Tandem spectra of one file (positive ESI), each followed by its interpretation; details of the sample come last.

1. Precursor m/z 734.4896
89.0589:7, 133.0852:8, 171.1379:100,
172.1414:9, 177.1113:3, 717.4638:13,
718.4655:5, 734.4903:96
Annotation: Likely CCCCCCCC(=O)OCCOCCOCCOCCOCCOCCOCCOCCOCCOCCOCCOCCOCCO (C34H68O15, [M+NH4]+). Likely class: Fatty Acyls. Estimated probability 0.74. RT = 5.0 min.
Assigned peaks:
89.0589 C4H9O2+ (*CCOCCO)
133.0852 C6H13O3+ (*CCOCCOCCO)
171.1379 C10H19O2+ (*CCOC(=O)CCCCCCC)
717.4638 C34H69O15+
734.4903 C34H72NO15+ (precursor)
Candidates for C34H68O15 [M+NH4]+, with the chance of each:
CCCCCCCC(=O)OCCOCCOCCOCCOCCOCCOCCOCCOCCOCCOCCOCCOCCO: 74%
CCCCC(CC)C(=O)OCCOCCOCCOCCOCCOCCOCCOCCOCCOCCOCCOCCOCCO: 4%
other: 22%

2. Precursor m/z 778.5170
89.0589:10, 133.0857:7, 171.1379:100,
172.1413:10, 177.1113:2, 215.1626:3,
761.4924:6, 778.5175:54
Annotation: Likely CCCCCCCC(=O)OCCOCCOCCOCCOCCOCCOCCOCCOCCOCCOCCOCCOCCOCCO (C36H72O16, [M+NH4]+). Likely class: Fatty Acyls. Estimated probability 0.72. RT = 5.0 min.
Assigned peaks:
89.0589 C4H9O2+ (*CCOCCO)
133.0857 C6H13O3+ (*CCOCCOCCO)
171.1379 C10H19O2+ (*CCOC(=O)CCCCCCC)
761.4924 C36H73O16+
778.5175 C36H76NO16+ (precursor)
Candidates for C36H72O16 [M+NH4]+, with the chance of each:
CCCCCCCC(=O)OCCOCCOCCOCCOCCOCCOCCOCCOCCOCCOCCOCCOCCOCCO: 72%
CCCCC(CC)C(=O)OCCOCCOCCOCCOCCOCCOCCOCCOCCOCCOCCOCCOCCOCCO: 4%
other: 24%

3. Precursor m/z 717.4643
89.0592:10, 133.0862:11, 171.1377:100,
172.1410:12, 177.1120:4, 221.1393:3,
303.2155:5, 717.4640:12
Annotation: Likely CCCCCCCC(=O)OCCOCCOCCOCCOCCOCCOCCOCCOCCOCCOCCOCCOCCO (C34H68O15, [M+H]+). Likely class: Fatty Acyls. Estimated probability 0.75. RT = 5.0 min.
Assigned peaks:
89.0592 C4H9O2+ (*CCOCCO)
133.0862 C6H13O3+ (*CCOCCOCCO)
171.1377 C10H19O2+ (*CCOC(=O)CCCCCCC)
177.1120 C8H17O4+ (*CCOCCOCCOCCO)
303.2155 C16H31O5+ (*CCOCCOCCOCCOC(=O)CCCCCCC)
717.4640 C34H69O15+ (precursor)
Candidates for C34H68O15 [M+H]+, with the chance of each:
CCCCCCCC(=O)OCCOCCOCCOCCOCCOCCOCCOCCOCCOCCOCCOCCOCCO: 75%
other: 25%

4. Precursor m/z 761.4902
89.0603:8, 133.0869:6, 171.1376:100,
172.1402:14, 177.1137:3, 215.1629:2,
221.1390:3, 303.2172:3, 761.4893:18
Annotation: Tentatively CCCCCCCC(=O)OCCOCCOCCOCCOCCOCCOCCOCCOCCOCCOCCOCCOCCOCCO (C36H72O16, [M+H]+). Likely class: Fatty Acyls. Estimated probability 0.69. RT = 5.0 min.
Assigned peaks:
89.0603 C4H9O2+
171.1376 C10H19O2+
761.4893 C36H73O16+ (precursor)
Candidates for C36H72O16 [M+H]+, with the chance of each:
CCCCCCCC(=O)OCCOCCOCCOCCOCCOCCOCCOCCOCCOCCOCCOCCOCCOCCO: 69%
CCCCC(CC)C(=O)OCCOCCOCCOCCOCCOCCOCCOCCOCCOCCOCCOCCOCCOCCO: 6%
other: 25%

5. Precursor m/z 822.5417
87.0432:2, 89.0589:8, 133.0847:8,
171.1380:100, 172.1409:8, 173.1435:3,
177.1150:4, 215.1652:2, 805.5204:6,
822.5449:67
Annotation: Likely CCCCCCCC(=O)OCCOCCOCCOCCOCCOCCOCCOCCOCCOCCOCCOCCOCCOCCOCCO (C38H76O17, [M+NH4]+). Likely class: Fatty Acyls. Estimated probability 0.73. RT = 5.1 min.
Assigned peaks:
89.0589 C4H9O2+ (*CCOCCO)
133.0847 C6H13O3+ (*CCOCCOCCO)
171.1380 C10H19O2+ (*CCOC(=O)CCCCCCC)
822.5449 C38H80NO17+ (precursor)
Candidates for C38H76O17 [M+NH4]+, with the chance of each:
CCCCCCCC(=O)OCCOCCOCCOCCOCCOCCOCCOCCOCCOCCOCCOCCOCCOCCOCCO: 73%
CCCCC(CC)C(=O)OCCOCCOCCOCCOCCOCCOCCOCCOCCOCCOCCOCCOCCOCCOCCO: 4%
other: 23%

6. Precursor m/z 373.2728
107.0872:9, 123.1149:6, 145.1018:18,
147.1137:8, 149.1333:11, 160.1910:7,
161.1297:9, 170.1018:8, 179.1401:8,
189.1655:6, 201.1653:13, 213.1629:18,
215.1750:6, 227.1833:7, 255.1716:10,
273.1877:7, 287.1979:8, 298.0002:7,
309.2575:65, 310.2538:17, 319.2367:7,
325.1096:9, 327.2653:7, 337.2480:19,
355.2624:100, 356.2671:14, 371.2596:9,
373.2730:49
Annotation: Likely formula C24H36O3 ([M+H]+, ion C24H37O3+). Likely class: Steroids and steroid derivatives. Estimated probability 0.79. RT = 5.1 min.
Assigned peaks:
145.1018 C11H13+
213.1629 C16H21+
309.2575 C23H33+
355.2624 C24H35O2+
373.2730 C24H37O3+ (precursor)

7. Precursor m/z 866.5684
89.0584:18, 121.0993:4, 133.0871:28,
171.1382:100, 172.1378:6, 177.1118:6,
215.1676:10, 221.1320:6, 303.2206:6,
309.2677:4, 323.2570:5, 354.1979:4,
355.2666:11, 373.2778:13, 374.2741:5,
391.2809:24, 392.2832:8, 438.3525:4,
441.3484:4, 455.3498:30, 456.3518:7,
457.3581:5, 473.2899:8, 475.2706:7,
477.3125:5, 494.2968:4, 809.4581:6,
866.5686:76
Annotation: Tentatively CCCCCCCC(=O)OCCOCCOCCOCCOCCOCCOCCOCCOCCOCCOCCOCCOCCOCCOCCOCCO (C40H80O18, [M+NH4]+). Likely class: Fatty Acyls. This scan alone may not settle the call. Estimated probability 0.68. RT = 5.1 min.
Assigned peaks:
171.1382 C10H19O2+
177.1118 C8H17O4+
215.1676 C15H21N+•
221.1320 C17H17+
323.2570 C20H35O3+
373.2778 C27H35N+•
441.3484 C33H45+
455.3498 C30H47O3+
473.2899 C28H41O6+
866.5686 C40H84NO18+ (precursor)
Candidates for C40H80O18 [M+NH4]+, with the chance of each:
CCCCCCCC(=O)OCCOCCOCCOCCOCCOCCOCCOCCOCCOCCOCCOCCOCCOCCOCCOCCO: 68%
other: 32%

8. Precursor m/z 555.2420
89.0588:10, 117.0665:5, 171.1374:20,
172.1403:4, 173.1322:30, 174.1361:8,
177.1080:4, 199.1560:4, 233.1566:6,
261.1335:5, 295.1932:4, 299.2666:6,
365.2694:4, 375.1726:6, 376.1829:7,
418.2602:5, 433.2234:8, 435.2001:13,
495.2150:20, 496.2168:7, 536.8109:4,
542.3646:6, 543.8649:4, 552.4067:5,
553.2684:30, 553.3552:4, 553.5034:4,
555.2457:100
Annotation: Small ions: 173.1322 C13H17+, 89.0588 C4H9O2+. Often a marker: 89.0588 (polyethylene glycol unit); isomers are possible. No confident formula. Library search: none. RT = 5.1 min

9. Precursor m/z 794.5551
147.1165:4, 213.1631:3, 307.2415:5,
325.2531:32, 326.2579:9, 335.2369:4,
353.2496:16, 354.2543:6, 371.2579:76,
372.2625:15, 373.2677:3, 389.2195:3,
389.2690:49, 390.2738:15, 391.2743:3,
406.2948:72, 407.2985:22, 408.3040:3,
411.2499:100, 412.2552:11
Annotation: Tentative composition C48H76NO8+. This ion alone may not settle the call. Estimated probability 0.80. RT = 5.2 min.
Assigned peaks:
307.2415 C23H31+
325.2531 C23H33O+
371.2579 C24H35O3+
389.2690 C24H37O4+
406.2948 C24H40NO4+
411.2499 C26H35O4+

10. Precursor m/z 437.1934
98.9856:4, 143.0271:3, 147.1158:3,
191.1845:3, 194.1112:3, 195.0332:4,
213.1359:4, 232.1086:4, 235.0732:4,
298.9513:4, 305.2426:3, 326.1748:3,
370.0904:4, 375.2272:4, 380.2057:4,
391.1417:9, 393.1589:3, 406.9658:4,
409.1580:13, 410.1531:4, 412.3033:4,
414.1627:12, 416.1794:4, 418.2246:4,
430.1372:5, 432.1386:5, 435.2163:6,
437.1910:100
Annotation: Tentative composition C24H30NaO6+. RT = 5.2 min

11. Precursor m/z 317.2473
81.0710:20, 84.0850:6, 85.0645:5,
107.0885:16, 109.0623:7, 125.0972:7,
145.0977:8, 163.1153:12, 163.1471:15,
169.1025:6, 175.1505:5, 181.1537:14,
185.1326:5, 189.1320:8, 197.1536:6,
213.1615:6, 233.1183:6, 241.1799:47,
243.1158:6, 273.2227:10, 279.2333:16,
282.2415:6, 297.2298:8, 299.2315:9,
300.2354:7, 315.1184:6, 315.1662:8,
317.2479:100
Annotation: Tentative composition C21H33O2+. RT = 5.2 min

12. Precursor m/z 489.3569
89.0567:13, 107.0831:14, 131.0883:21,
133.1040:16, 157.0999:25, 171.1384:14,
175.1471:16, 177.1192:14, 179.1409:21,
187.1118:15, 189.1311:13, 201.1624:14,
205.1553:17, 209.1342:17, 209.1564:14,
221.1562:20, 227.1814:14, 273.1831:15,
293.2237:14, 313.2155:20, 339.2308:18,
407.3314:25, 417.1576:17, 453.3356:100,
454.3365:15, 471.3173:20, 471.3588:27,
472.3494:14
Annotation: Ion formula C30H49O5+; adduct and structure open. Some main peaks are unassigned, so the spectrum may be mixed. RT = 5.2 min

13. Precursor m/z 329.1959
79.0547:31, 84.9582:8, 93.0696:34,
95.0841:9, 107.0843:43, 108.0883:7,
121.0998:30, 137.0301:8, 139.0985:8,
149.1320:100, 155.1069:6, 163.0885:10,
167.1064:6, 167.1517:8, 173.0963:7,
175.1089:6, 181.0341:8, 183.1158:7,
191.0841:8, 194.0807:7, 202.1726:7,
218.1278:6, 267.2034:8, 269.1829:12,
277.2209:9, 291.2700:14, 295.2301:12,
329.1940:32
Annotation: Tentative composition C17H29O6+. Estimated probability 0.60. RT = 5.3 min.
Assigned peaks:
79.0547 C6H7+
93.0696 C7H9+
107.0843 C8H11+
149.1320 C11H17+
155.1069 C9H15O2+
167.1064 C10H15O2+
173.0963 C12H13O+
183.1158 C14H15+
329.1940 C17H29O6+ (precursor)
Candidates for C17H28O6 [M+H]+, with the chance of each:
2-(1-adamantylmethoxy)-6-(hydroxymethyl)oxane-3,4,5-triol, OCC1OC(OCC23CC4CC(CC(C4)C2)C3)C(O)C(O)C1O: 14%
other: 86%

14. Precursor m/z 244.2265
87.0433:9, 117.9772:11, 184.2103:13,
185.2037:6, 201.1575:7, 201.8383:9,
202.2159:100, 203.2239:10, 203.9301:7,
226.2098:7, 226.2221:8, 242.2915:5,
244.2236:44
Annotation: Likely formula C14H29NO2 ([M+H]+, ion C14H30NO2+). This scan alone may not settle the call. Estimated probability 0.71. RT = 5.3 min.
Assigned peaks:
87.0433 C4H7O2+
202.2159 C12H28NO+

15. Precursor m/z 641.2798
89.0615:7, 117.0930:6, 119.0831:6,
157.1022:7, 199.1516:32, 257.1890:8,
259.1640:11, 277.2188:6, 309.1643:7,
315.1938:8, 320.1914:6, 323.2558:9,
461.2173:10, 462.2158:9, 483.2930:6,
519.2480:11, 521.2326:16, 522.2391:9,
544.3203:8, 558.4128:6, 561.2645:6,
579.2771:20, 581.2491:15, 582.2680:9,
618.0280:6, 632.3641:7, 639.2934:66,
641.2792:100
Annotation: Tentative composition C29H46NaO14+. This scan alone may not settle the call. RT = 5.3 min

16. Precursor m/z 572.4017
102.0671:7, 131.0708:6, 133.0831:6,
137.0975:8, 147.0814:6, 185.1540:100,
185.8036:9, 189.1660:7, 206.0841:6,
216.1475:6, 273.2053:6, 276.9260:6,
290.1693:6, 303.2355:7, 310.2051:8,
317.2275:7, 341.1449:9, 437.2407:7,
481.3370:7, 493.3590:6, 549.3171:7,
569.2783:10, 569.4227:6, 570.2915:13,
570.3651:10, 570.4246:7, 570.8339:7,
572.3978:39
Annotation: Tentative composition C27H58NO11+. The call may need more than this one scan. Estimated probability 0.63. RT = 5.3 min.
Assigned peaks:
131.0708 C6H11O3+
185.1540 C11H21O2+
273.2053 C15H29O4+
481.3370 C24H49O9+
572.3978 C27H58NO11+ (precursor)

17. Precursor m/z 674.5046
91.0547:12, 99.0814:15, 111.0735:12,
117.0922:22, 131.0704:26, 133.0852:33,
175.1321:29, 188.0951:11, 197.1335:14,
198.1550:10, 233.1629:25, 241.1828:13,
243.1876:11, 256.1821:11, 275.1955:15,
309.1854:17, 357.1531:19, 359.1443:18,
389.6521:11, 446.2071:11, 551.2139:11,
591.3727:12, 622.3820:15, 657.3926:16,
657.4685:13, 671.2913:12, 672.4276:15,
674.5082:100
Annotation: Tentative composition C33H72NO12+. This scan alone may not settle the call. RT = 5.3 min

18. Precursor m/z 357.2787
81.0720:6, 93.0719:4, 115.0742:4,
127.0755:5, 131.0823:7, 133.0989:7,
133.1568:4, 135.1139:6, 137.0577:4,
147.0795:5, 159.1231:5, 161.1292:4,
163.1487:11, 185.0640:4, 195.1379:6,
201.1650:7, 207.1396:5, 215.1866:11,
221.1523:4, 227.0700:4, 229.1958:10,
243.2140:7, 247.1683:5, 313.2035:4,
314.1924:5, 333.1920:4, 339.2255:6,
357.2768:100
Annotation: Ion formula C24H37O2+; adduct and structure open. RT = 5.4 min

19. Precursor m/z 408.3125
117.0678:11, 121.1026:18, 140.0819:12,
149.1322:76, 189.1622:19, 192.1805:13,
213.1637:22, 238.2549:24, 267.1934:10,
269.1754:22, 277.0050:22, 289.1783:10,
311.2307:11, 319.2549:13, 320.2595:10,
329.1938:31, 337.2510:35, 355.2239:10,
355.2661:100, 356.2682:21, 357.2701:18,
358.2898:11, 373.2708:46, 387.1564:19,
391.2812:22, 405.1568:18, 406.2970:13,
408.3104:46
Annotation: Ion formula C24H42NO4+; adduct and structure open. This scan alone may not settle the call. RT = 5.4 min

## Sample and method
Organism: Homo sapiens
Mass spectrometer: maXis impact HD
Preparation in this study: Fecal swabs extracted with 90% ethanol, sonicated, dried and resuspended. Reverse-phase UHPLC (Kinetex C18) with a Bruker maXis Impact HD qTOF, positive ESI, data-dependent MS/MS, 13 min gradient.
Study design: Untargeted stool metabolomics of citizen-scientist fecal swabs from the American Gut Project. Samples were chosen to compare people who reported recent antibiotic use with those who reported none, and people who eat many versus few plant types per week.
Material: stool (fecal swab)
Method: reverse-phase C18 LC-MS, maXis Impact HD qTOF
Extract: 90% ethanol-water
Dataset: American Gut Phase 1 - Metabolomics
Keywords: human, stool, fecal, metabolome
MassIVE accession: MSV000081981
